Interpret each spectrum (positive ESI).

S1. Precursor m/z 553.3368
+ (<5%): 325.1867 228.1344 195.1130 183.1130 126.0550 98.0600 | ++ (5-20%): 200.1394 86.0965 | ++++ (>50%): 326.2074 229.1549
[M+H]+ of C26H44N6O7; a weak lead is CCC(C)C(NC(=O)C(N)CC(N)=O)C(=O)N1CCCC1C(=O)N1CCCC1C(=O)NC(CC(C)C)C(=O)O or something close to it. Class: Polypeptides. It comes off at 149 s.
Ranked candidates for C26H44N6O7 [M+H]+: CCC(C)C(NC(=O)C(N)CC(N)=O)C(=O)N1CCCC1C(=O)N1CCCC1C(=O)NC(CC(C)C)C(=O)O (0.30) | CCC(C)C(NC(=O)C1CCCN1C(=O)C1CCCN1C(=O)C(NC(=O)C(N)CC(N)=O)C(C)CC)C(=O)O (in silico) (0.10) | something else (0.60)
Fragment ions: 326.2074 C16H28N3O4+ | 229.1549 C11H21N2O3+ | 228.1344 C10H18N3O3+ | 200.1394 C9H18N3O2+ | 126.0550 C6H8NO2+ | 86.0965 C5H12N+

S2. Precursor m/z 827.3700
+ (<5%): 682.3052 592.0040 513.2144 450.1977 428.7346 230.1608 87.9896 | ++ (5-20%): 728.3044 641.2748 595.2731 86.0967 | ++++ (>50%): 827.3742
Likely formula C37H56N8O10S ([M+Na]+, ion C37H56N8NaO10S+). This ion alone may not settle the call. It comes off at 145 s.
Fragment ions: 827.3742 C37H56N8NaO10S+ precursor | 230.1608 C9H20N5O2+ | 86.0967 C5H12N+

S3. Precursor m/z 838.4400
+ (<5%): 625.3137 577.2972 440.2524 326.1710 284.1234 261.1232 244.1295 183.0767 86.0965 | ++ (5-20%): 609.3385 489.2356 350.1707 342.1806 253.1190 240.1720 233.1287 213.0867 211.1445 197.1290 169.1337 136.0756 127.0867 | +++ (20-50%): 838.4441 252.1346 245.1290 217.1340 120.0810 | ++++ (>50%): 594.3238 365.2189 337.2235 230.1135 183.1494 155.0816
By mass alone: 169.1337 C9H17N2O+, 155.0816 C7H11N2O2+, 127.0867 C6H11N2O+, 120.0810 C8H10N+. It comes off at 154 s.

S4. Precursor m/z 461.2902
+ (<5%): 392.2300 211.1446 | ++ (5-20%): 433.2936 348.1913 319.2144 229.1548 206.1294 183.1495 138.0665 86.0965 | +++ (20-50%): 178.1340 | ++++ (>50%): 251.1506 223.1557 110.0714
By mass alone: 138.0665 C6H8N3O+, 110.0714 C5H8N3+, 86.0965 C5H12N+. It comes off at 145 s.

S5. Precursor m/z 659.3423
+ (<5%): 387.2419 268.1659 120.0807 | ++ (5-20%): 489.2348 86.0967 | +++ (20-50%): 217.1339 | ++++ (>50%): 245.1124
[M+H]+ of C32H46N6O9; a weak lead is CC(NC(=O)C(N)C(C)C)C(=O)N1CCCC1C(=O)NC(Cc1ccccc1)C(=O)N1CCCC1C(=O)NC(CCC(=O)O)C(=O)O or something close to it. Class: Carboxylic acids and derivatives. It comes off at 146 s.
Ranked candidates for C32H46N6O9 [M+H]+: CC(NC(=O)C(N)C(C)C)C(=O)N1CCCC1C(=O)NC(Cc1ccccc1)C(=O)N1CCCC1C(=O)NC(CCC(=O)O)C(=O)O (0.35) | CC(N)C(=O)NC(C(=O)N1CCCC1C(=O)NC(Cc1ccccc1)C(=O)N1CCCC1C(=O)NC(CCC(=O)O)C(=O)O)C(C)C (in silico) (0.06) | something else (0.59)
Fragment ions: 489.2348 C24H33N4O7+ | 245.1124 C10H17N2O5+ | 217.1339 C13H17N2O+ | 86.0967 C5H12N+

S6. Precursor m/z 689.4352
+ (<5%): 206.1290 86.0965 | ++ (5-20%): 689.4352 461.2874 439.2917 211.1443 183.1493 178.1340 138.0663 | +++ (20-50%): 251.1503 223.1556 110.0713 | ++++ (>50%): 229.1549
[M+H]+ of C34H56N8O7; a weak lead is CC(C)CC(NC(=O)C1CCCN1C(=O)C(CC(C)C)NC(=O)C1CCCN1C(=O)C(CC(C)C)NC(=O)C(N)Cc1cnc[nH]1)C(=O)O or something close to it. It comes off at 167 s.
Ranked candidates for C34H56N8O7 [M+H]+: CC(C)CC(NC(=O)C1CCCN1C(=O)C(CC(C)C)NC(=O)C1CCCN1C(=O)C(CC(C)C)NC(=O)C(N)Cc1cnc[nH]1)C(=O)O (0.31) | CC(C)CC(N)C(=O)NC(Cc1cnc[nH]1)C(=O)NC(CC(C)C)C(=O)N1CCCC1C(=O)NC(CC(C)C)C(=O)N1CCCC1C(=O)O (0.04) | something else (0.65)
Fragment ions: 689.4352 C34H57N8O7+ precursor | 461.2874 C23H37N6O4+ | 251.1503 C12H19N4O2+ | 229.1549 C11H21N2O3+ | 223.1556 C11H19N4O+ | 211.1443 C11H19N2O2+ | 206.1290 C11H16N3O+ | 183.1493 C10H19N2O+ | 178.1340 C10H16N3+ | 138.0663 C6H8N3O+ | 110.0713 C5H8N3+ | 86.0965 C5H12N+

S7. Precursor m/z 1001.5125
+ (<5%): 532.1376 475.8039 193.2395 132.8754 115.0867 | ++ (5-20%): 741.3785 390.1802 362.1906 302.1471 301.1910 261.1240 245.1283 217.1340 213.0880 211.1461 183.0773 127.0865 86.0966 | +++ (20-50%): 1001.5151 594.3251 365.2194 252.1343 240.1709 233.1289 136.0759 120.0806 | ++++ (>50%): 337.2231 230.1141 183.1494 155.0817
[M+H]+ of C50H68N10O12; a weak lead is CCC(C)C(NC(=O)C1CCCN1C(=O)CNC(=O)C1CCCN1C(=O)C(Cc1ccccc1)NC(=O)C1CCCN1C(=O)C(N)Cc1ccc(O)cc1)C(=O)N1CCCC1C(=O)NC(CC(N)=O)C(=O)O or something close to it. It comes off at 170 s.
Ranked candidates for C50H68N10O12 [M+H]+: CCC(C)C(NC(=O)C1CCCN1C(=O)CNC(=O)C1CCCN1C(=O)C(Cc1ccccc1)NC(=O)C1CCCN1C(=O)C(N)Cc1ccc(O)cc1)C(=O)N1CCCC1C(=O)NC(CC(N)=O)C(=O)O (0.39) | something else (0.61)
Fragment ions: 1001.5151 C50H69N10O12+ precursor | 301.1910 C18H25N2O2+ | 261.1240 C14H17N2O3+ | 252.1343 C12H18N3O3+ | 245.1283 C14H17N2O2+ | 240.1709 C12H22N3O2+ | 233.1289 C13H17N2O2+ | 217.1340 C13H17N2O+ | 183.1494 C10H19N2O+ | 183.0773 C8H11N2O3+ | 155.0817 C7H11N2O2+ | 136.0759 C8H10NO+ | 127.0865 C6H11N2O+ | 120.0806 C8H10N+ | 115.0867 C5H11N2O+ | 86.0966 C5H12N+

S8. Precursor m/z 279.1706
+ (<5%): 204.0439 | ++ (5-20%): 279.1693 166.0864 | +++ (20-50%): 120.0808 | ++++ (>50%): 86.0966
[M+H]+ of C15H22N2O3; a weak lead is H-Leu-Phe-OH, CC(C)CC(N)C(=O)NC(Cc1ccccc1)C(=O)O or something close to it. It comes off at 136 s.
Ranked candidates for C15H22N2O3 [M+H]+: H-Leu-Phe-OH, CC(C)CC(N)C(=O)NC(Cc1ccccc1)C(=O)O (0.53) | H-Ile-Phe, CCC(C)C(N)C(=O)NC(Cc1ccccc1)C(=O)O (0.06) | something else (0.41)
Fragment ions: 279.1693 C15H23N2O3+ precursor | 166.0864 C9H12NO2+ | 120.0808 C8H10N+ | 86.0966 C5H12N+

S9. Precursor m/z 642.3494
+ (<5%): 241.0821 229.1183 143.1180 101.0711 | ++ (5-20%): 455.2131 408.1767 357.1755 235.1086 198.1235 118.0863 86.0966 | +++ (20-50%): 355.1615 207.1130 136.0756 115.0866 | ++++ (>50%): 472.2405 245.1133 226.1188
Likely formula C28H47N7O10 ([M+H]+, ion C28H48N7O10+). A better scan would help confirm this. It comes off at 133 s.
Fragment ions: 472.2405 C20H34N5O8+ | 455.2131 C20H31N4O8+ | 408.1767 C19H26N3O7+ | 245.1133 C10H17N2O5+ | 241.0821 C10H13N2O5+ | 235.1086 C12H15N2O3+ | 229.1183 C10H17N2O4+ | 226.1188 C10H16N3O3+ | 207.1130 C11H15N2O2+ | 198.1235 C9H16N3O2+ | 143.1180 C7H15N2O+ | 136.0756 C8H10NO+ | 118.0863 C5H12NO2+ | 115.0866 C5H11N2O+ | 101.0711 C4H9N2O+ | 86.0966 C5H12N+

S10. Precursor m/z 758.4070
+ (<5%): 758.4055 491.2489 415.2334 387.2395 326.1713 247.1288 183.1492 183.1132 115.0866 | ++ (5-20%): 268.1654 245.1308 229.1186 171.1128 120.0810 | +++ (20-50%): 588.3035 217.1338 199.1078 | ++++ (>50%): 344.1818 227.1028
Likely formula C37H55N7O10 ([M+H]+, ion C37H56N7O10+). It comes off at 170 s.
Ranked candidates for C37H55N7O10 [M+H]+: CC(NC(=O)C(N)C(C)C)C(=O)N1CCCC1C(=O)NC(Cc1ccccc1)C(=O)N1CCCC1C(=O)NC(CCC(=O)O)C(=O)NC(C(=O)O)C(C)C (in silico) (0.22) | something else (0.78)
Fragment ions: 758.4055 C37H56N7O10+ precursor | 588.3035 C29H42N5O8+ | 268.1654 C13H22N3O3+ | 247.1288 C10H19N2O5+ | 229.1186 C10H17N2O4+ | 227.1028 C10H15N2O4+ | 217.1338 C13H17N2O+ | 199.1078 C9H15N2O3+ | 183.1492 C10H19N2O+ | 183.1132 C9H15N2O2+ | 171.1128 C8H15N2O2+ | 120.0810 C8H10N+

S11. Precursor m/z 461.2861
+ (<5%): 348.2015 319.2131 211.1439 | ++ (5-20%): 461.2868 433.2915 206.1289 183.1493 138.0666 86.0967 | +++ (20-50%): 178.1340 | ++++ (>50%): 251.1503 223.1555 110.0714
By mass alone: 110.0714 C5H8N3+, 86.0967 C5H12N+. It comes off at 170 s.

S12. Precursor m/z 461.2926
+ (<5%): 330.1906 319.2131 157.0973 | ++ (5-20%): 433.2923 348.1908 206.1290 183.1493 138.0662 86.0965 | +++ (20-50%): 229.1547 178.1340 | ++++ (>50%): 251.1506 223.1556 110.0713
By mass alone: 138.0662 C6H8N3O+, 110.0713 C5H8N3+, 86.0965 C5H12N+. It comes off at 144 s.

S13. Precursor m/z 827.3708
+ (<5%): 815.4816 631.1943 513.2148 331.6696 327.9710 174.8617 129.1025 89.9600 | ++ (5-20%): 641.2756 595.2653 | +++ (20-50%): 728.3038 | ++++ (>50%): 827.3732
Best ion formula, uncertain: C37H56N8NaO10S+. This ion alone may not settle the call. It comes off at 149 s.
Fragment ions: 827.3732 C37H56N8NaO10S+ precursor | 728.3038 C32H47N7NaO9S+ | 631.1943 C26H31N8O9S+ | 129.1025 C6H13N2O+

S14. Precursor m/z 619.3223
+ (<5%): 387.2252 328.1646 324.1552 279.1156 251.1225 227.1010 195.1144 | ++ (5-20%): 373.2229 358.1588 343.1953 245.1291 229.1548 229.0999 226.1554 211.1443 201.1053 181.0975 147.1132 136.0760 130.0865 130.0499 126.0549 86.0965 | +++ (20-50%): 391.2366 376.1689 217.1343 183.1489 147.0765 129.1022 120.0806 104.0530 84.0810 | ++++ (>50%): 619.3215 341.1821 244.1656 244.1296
By mass alone: 147.1132 C6H15N2O2+, 147.0765 C5H11N2O3+, 136.0760 C8H10NO+, 130.0865 C6H12NO2+, 130.0499 C5H8NO3+, 129.1022 C6H13N2O+, 126.0549 C6H8NO2+, 120.0806 C8H10N+, 86.0965 C5H12N+, 84.0810 C5H10N+. It comes off at 127 s.

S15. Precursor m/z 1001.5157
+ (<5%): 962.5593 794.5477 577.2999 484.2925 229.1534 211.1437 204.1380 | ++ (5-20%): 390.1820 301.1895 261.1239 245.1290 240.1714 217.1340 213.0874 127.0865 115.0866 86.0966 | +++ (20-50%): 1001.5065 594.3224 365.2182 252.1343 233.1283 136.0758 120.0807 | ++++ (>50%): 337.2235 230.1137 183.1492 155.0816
[M+H]+ of C50H68N10O12; a weak lead is CCC(C)C(NC(=O)C1CCCN1C(=O)CNC(=O)C1CCCN1C(=O)C(Cc1ccccc1)NC(=O)C1CCCN1C(=O)C(N)Cc1ccc(O)cc1)C(=O)N1CCCC1C(=O)NC(CC(N)=O)C(=O)O or something close to it. It comes off at 168 s.
Ranked candidates for C50H68N10O12 [M+H]+: CCC(C)C(NC(=O)C1CCCN1C(=O)CNC(=O)C1CCCN1C(=O)C(Cc1ccccc1)NC(=O)C1CCCN1C(=O)C(N)Cc1ccc(O)cc1)C(=O)N1CCCC1C(=O)NC(CC(N)=O)C(=O)O (0.39) | something else (0.61)
Fragment ions: 1001.5065 C50H69N10O12+ precursor | 301.1895 C14H21N8+ | 261.1239 C14H17N2O3+ | 252.1343 C12H18N3O3+ | 245.1290 C14H17N2O2+ | 240.1714 C12H22N3O2+ | 233.1283 C13H17N2O2+ | 230.1137 C9H16N3O4+ | 217.1340 C13H17N2O+ | 213.0874 C9H13N2O4+ | 211.1437 C11H19N2O2+ | 204.1380 C13H18NO+ | 183.1492 C10H19N2O+ | 155.0816 C7H11N2O2+ | 136.0758 C8H10NO+ | 127.0865 C6H11N2O+ | 120.0807 C8H10N+ | 115.0866 C5H11N2O+ | 86.0966 C5H12N+

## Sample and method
Mass spectrometer: Q Exactive
Study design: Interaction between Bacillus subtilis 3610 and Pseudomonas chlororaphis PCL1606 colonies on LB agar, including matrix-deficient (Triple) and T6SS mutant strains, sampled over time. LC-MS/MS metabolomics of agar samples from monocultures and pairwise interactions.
Medium: LB agar
Run type: medium control
Data set: Pseud Bac timecourse 2
Accession: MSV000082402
